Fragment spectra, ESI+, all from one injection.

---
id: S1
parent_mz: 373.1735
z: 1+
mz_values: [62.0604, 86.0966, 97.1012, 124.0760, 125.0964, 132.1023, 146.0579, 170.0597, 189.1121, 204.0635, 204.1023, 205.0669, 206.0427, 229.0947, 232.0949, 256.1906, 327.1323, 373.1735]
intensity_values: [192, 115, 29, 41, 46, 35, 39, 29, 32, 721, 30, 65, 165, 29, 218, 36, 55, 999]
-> Tentative formulas, best first: C18H26N2NaO5+ 0.11. Small ions: 125.0964 C8H13O+, 124.0760 C7H10NO+, 86.0966 C5H12N+, 62.0604 C2H8NO+. Possible markers: 86.0966 (leucine or isoleucine immonium). Retention time: 3.3 min.

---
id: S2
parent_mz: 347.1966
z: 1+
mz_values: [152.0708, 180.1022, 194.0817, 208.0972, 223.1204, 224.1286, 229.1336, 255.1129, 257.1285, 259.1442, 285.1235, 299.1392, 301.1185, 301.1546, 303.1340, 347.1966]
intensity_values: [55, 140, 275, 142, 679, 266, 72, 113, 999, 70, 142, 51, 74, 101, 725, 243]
annotation: ["C8H10NO2+", "C10H14NO2+", "C10H12NO3+", "C11H14NO3+", "C12H17NO3+•", "C12H18NO3+", "C14H17N2O+", null, "C15H17N2O2+", "C15H19N2O2+", "C16H17N2O3+", "C17H19N2O3+", null, "C17H21N2O3+", "C16H19N2O4+", "C19H27N2O4+ (precursor)"]
-> Ion formula probably C19H27N2O4+. Another ion of the same compound would help confirm this. Retention time: 3.4 min.

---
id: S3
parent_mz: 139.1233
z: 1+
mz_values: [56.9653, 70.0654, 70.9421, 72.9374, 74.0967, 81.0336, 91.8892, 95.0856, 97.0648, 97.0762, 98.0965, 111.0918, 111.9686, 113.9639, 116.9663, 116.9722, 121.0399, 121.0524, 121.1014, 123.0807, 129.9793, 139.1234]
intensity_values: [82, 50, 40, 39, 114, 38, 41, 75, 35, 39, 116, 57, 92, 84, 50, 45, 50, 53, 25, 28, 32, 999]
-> Ion formula probably C8H15N2+. This spectrum alone may not be enough to confirm it. Retention time: 3.3 min.

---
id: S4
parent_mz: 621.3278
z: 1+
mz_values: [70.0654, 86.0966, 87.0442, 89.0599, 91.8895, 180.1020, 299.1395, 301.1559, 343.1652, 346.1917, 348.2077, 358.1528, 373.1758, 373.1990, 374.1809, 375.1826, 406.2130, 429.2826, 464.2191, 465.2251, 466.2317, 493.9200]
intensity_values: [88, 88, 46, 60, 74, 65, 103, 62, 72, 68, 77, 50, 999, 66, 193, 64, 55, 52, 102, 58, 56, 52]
annotation: ["C4H8N+", "C5H12N+", "C4H7O2+", null, null, "C10H14NO2+", "C17H19N2O3+", "C17H21N2O3+", "C19H23N2O4+", "C22H24N3O+", "C22H26N3O+", null, "C20H25N2O5+", null, null, null, "C24H28N3O3+", null, "C26H30N3O5+", null, null, null]
-> Ion formula probably C34H45N4O7+. Retention time: 3.4 min.

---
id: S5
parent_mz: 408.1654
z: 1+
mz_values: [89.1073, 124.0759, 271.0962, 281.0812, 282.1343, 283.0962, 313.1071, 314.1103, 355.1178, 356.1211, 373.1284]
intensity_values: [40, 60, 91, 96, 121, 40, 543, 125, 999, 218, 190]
annotation: [null, null, "C16H15O4+", "C17H13O4+", "C14H20NO5+", "C17H15O4+", "C18H17O5+", null, "C20H19O6+", null, "C20H21O7+"]
-> Tentatively COc1cc(CCC(=O)O)cc(-c2cc(CCC(=O)O)cc(OC)c2O)c1O (C20H22O8, [M+NH4]+). Class: Phenylpropanoic acids. Retention time: 3.3 min.
Ranked candidates for C20H22O8 [M+NH4]+: 62% COc1cc(CCC(=O)O)cc(-c2cc(CCC(=O)O)cc(OC)c2O)c1O; 38% other

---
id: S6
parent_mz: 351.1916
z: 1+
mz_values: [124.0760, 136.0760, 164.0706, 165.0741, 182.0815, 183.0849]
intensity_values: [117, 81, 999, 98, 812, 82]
annotation: ["C7H10NO+", "C8H10NO+", "C9H10NO2+", null, "C9H12NO3+", null]
-> Ion formula probably C18H27N2O5+. Another ion of the same compound would help confirm this. Retention time: 3.3 min.

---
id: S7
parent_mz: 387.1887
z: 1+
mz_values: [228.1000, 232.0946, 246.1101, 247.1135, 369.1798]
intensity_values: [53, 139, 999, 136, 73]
annotation: ["C12H15NNaO2+", "C11H15NNaO3+", "C12H17NNaO3+", null, "C19H26N2NaO4+"]
-> Ion formula probably C19H28N2NaO5+. This scan alone may not settle the call. Retention time: 3.4 min.

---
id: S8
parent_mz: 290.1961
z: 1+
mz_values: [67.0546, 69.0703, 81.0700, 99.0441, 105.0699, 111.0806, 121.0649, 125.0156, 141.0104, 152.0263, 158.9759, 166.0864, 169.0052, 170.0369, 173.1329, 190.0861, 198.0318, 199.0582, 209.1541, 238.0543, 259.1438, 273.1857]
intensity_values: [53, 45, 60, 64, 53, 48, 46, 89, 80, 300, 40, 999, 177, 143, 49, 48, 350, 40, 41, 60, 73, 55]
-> Small ions: 99.0441 C5H7O2+, 81.0700 C6H9+, 67.0546 C5H7+. Retention time: 3.3 min.

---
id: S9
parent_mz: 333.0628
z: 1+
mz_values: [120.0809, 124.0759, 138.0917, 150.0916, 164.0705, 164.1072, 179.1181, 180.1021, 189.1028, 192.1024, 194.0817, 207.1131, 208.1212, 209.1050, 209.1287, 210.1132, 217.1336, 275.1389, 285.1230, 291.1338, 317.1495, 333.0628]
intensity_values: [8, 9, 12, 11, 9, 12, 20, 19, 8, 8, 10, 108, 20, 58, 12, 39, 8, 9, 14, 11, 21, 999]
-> Ion formula probably C12H14N4NaO4S+. This scan alone may not settle the call. Retention time: 3.4 min.

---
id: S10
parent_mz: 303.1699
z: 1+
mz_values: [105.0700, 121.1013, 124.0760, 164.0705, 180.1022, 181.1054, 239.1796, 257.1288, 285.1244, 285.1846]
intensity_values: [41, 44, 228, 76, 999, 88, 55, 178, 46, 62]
annotation: ["C8H9+", "C9H13+", "C7H10NO+", "C9H10NO2+", "C10H14NO2+", null, null, "C15H17N2O2+", null, null]
-> Composition C17H23N2O3+; not identified further. This scan alone may not settle the call. Retention time: 3.4 min.

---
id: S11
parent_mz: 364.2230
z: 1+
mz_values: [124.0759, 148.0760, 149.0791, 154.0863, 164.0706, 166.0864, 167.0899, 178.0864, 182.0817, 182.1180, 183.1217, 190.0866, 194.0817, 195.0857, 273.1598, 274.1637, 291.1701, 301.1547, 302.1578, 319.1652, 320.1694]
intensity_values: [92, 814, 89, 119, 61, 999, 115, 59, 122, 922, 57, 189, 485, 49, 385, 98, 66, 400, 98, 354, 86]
annotation: ["C7H10NO+", "C9H10NO+", null, "C8H12NO2+", "C9H10NO2+", "C9H12NO2+", null, "C10H12NO2+", "C9H12NO3+", "C10H16NO2+", null, "C11H12NO2+", "C10H12NO3+", null, "C16H21N2O2+", null, "C16H23N2O3+", "C17H21N2O3+", null, "C17H23N2O4+", null]
-> Ion formula probably C19H30N3O4+. Another ion of the same compound would help confirm this. Retention time: 3.3 min.

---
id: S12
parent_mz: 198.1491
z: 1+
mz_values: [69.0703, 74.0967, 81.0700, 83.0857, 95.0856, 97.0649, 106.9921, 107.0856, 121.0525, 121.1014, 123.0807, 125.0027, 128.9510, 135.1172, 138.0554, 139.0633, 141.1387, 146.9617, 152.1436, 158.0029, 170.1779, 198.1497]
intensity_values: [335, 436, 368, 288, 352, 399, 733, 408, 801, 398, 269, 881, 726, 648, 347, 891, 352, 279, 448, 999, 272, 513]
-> Ion formula probably C11H20NO2+. This scan alone may not settle the call. Retention time: 3.3 min.

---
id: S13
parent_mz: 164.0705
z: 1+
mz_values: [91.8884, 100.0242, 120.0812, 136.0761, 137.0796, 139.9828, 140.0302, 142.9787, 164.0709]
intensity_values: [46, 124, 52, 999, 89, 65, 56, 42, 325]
annotation: [null, null, "C8H10N+", "C8H10NO+", null, null, null, null, "C9H10NO2+ (precursor)"]
-> Tentatively Tyrosine, NC(Cc1ccc(O)cc1)C(=O)O (C9H11NO3, [M+H-H2O]+). This scan alone may not settle the call. Retention time: 3.3 min.
Ranked candidates for C9H11NO3 [M+H-H2O]+: 62% Tyrosine, NC(Cc1ccc(O)cc1)C(=O)O; 38% other

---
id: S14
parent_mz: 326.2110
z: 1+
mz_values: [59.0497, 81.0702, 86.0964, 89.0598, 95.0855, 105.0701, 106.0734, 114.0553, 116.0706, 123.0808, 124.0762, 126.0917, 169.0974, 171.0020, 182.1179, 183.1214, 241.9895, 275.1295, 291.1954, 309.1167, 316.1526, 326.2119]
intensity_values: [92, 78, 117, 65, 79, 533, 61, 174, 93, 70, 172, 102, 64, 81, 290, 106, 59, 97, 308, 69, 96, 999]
annotation: ["C3H7O+", "C6H9+", "C5H12N+", null, "C7H11+", "C8H9+", null, "C5H8NO2+", "C5H10NO2+", "C8H11O+", "C7H10NO+", "C7H12NO+", null, null, "C10H16NO2+", null, null, null, null, null, null, "C21H28NO2+ (precursor)"]
-> C21H28NO2+; most likely C21H27NO2 as [M+H]+. No structure assigned. This scan alone may not settle the call. Retention time: 3.4 min.

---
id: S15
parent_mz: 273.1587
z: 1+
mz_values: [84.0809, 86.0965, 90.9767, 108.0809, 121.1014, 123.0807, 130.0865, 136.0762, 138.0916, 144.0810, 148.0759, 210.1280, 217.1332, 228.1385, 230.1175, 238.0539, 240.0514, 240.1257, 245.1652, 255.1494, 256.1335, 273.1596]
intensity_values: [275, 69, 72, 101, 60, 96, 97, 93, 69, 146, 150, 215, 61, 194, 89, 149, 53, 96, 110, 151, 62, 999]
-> Mass differences fit NH3 to 256.1335, H2O to 255.1494, CO to 245.1652, CH3NO to 228.1385. Small ions: 144.0810 C10H10N+, 138.0916 C8H12NO+, 136.0762 C8H10NO+, 130.0865 C6H12NO2+, 123.0807 C8H11O+, 121.1014 C9H13+, 108.0809 C7H10N+, 86.0965 C5H12N+, 84.0809 C5H10N+. Possible markers: 136.0762 (tyrosine immonium), 86.0965 (leucine or isoleucine immonium), 84.0809 (lysine or pipecolate immonium). Retention time: 3.3 min.

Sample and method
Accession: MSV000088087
